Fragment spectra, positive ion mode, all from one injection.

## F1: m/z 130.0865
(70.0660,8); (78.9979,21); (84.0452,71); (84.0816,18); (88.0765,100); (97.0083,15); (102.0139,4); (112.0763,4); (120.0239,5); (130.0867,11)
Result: C6H12NO2+; most likely C6H11NO2 as [M+H]+. No structure assigned. Confidence 0.89. Elutes at 5.2 min.
Peak formulas, by exact mass: 130.0867 precursor; 88.0765 C4H10NO+; 84.0816 C5H10N+; 84.0452 C4H6NO+; 70.0660 C4H8N+

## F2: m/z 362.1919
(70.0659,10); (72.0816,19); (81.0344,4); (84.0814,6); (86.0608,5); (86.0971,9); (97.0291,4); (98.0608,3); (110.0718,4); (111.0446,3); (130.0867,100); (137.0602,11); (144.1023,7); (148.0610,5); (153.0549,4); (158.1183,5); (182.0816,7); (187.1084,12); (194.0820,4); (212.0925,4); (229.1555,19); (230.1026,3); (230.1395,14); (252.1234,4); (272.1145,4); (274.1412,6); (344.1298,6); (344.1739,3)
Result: Ion formula probably C15H28N3O7+. Confidence 0.82. Elutes at 5.2 min.
Peak formulas, by exact mass: 274.1412 C11H20N3O5+; 252.1234 C13H18NO4+; 230.1395 C11H20NO4+; 229.1555 C11H21N2O3+; 212.0925 C10H14NO4+; 194.0820 C10H12NO3+; 187.1084 C8H15N2O3+; 182.0816 C9H12NO3+; 158.1183 C8H16NO2+; 148.0610 C5H10NO4+; 144.1023 C7H14NO2+; 137.0602 C8H9O2+; 130.0867 C6H12NO2+; 86.0971 C5H12N+; 86.0608 C4H8NO+; 84.0814 C5H10N+; 72.0816 C4H10N+; 70.0659 C4H8N+

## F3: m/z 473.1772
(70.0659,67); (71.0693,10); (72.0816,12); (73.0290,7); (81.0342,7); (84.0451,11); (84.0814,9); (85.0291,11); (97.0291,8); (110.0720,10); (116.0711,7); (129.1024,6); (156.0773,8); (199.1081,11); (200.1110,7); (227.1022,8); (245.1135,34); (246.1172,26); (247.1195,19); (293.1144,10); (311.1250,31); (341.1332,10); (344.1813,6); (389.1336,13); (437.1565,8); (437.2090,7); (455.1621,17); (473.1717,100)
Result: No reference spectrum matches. No confident formula. Precursor loses C6H10O5 to 311.1250, C6H12O6 to 293.1144. Fragments with one fitting formula: 156.0773 C6H10N3O2+, 129.1024 C6H13N2O+, 116.0711 C5H10NO2+, 110.0720 C5H8N3+, 97.0291 C5H5O2+, 85.0291 C4H5O2+, 84.0814 C5H10N+, 84.0451 C4H6NO+, 81.0342 C5H5O+, 73.0290 C3H5O2+, 70.0659 C4H8N+. Commonly read as 110.0720 (histidine immonium), 84.0451 (glutamate or glutamine fragment), 70.0659 (proline immonium), though other structures fit. Elutes at 5.2 min.

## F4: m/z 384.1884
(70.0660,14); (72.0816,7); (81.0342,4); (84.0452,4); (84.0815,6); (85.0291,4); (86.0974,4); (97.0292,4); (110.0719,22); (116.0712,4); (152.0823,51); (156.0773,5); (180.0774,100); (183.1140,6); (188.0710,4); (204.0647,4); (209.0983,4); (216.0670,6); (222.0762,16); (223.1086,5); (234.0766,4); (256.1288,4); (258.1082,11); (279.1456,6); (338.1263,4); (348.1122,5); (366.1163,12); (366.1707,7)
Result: Ion formula probably C16H26N5O6+. Confidence 0.56. Elutes at 5.3 min.
Peak formulas, by exact mass: 279.1456 C13H19N4O3+; 223.1086 C11H15N2O3+; 222.0762 C11H12NO4+; 183.1140 C9H15N2O2+; 180.0774 C8H10N3O2+; 156.0773 C6H10N3O2+; 152.0823 C7H10N3O+; 110.0719 C5H8N3+; 97.0292 C5H5O2+; 86.0974 C5H12N+; 85.0291 C4H5O2+; 84.0815 C5H10N+; 72.0816 C4H10N+; 70.0660 C4H8N+

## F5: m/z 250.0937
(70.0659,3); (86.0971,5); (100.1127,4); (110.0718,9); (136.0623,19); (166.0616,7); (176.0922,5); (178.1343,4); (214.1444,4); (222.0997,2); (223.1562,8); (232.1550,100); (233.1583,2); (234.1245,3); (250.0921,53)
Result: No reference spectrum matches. No confident formula. Fragments with one fitting formula: 136.0623 C5H6N5+, 110.0718 C5H8N3+. Commonly read as 136.0623 (protonated adenine), though other structures fit. Elutes at 5.3 min.

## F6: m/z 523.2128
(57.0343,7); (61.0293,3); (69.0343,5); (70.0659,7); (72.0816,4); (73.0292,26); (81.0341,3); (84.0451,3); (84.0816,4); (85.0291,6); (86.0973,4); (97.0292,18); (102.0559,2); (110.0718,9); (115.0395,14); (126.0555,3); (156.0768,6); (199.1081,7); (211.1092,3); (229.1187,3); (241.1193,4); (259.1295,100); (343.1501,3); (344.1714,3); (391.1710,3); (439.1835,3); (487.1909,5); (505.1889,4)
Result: Ion formula probably C21H35N2O13+. This ion alone may not settle the call. Confidence 0.84. Elutes at 5.3 min.
Peak formulas, by exact mass: 259.1295 C11H19N2O5+; 241.1193 C11H17N2O4+; 199.1081 C9H15N2O3+; 115.0395 C5H7O3+; 97.0292 C5H5O2+; 85.0291 C4H5O2+; 73.0292 C3H5O2+; 70.0659 C4H8N+; 69.0343 C4H5O+; 57.0343 C3H5O+

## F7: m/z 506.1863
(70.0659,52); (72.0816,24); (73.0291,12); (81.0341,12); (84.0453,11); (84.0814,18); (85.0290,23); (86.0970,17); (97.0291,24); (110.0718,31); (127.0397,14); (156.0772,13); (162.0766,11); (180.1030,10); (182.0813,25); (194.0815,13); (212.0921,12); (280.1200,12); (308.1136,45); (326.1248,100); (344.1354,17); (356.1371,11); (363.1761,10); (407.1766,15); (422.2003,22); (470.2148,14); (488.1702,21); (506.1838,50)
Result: Ion formula probably C21H32NO13+. Confidence 0.89. Elutes at 5.3 min.
Peak formulas, by exact mass: 506.1838 precursor; 344.1354 C15H22NO8+; 326.1248 C15H20NO7+; 308.1136 C15H18NO6+; 280.1200 C14H18NO5+; 212.0921 C10H14NO4+; 194.0815 C10H12NO3+; 182.0813 C9H12NO3+; 180.1030 C10H14NO2+; 162.0766 C6H12NO4+; 127.0397 C6H7O3+; 97.0291 C5H5O2+; 85.0290 C4H5O2+; 81.0341 C5H5O+; 73.0291 C3H5O2+

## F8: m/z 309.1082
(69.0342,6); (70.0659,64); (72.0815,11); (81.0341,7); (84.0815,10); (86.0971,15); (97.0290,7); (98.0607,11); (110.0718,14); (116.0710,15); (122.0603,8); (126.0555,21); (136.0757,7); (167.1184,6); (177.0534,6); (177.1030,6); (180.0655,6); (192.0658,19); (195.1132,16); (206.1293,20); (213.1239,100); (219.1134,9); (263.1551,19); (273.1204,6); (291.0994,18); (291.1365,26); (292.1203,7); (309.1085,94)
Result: Ion formula probably C14H17N2O6+. Confidence 0.62. Elutes at 5.3 min.
Peak formulas, by exact mass: 309.1085 precursor; 291.0994 C14H15N2O5+; 219.1134 C12H15N2O2+; 195.1132 C10H15N2O2+; 192.0658 C10H10NO3+; 180.0655 C9H10NO3+; 177.1030 C10H13N2O+; 136.0757 C8H10NO+; 126.0555 C6H8NO2+; 122.0603 C7H8NO+; 116.0710 C5H10NO2+; 98.0607 C5H8NO+; 97.0290 C5H5O2+; 86.0971 C5H12N+; 84.0815 C5H10N+; 81.0341 C5H5O+; 72.0815 C4H10N+; 70.0659 C4H8N+; 69.0342 C4H5O+

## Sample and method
Source given for the study: cereal vinegar sediment (food)
Mass spectrometer: Q Exactive HF-X
Run details: extract: 80% methanol; method: positive mode, HSS T3, Q Exactive HF-X; material: cereal vinegar sediment
Dataset: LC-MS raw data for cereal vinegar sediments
Keywords: cereal vinegar sediment, LC-MS
